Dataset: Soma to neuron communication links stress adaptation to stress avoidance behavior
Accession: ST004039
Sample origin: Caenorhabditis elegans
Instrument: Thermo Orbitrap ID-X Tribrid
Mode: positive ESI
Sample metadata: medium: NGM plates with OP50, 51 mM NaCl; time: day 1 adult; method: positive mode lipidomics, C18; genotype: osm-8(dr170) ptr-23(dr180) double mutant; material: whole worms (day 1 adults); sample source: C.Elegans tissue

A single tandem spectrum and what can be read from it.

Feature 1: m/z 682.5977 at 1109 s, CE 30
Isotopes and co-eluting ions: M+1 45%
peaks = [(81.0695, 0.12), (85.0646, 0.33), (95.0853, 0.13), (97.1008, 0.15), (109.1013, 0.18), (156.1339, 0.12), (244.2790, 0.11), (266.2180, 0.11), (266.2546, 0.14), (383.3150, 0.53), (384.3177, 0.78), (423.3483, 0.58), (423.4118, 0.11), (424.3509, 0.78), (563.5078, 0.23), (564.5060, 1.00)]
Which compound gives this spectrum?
The ion is C41H80NO6+.
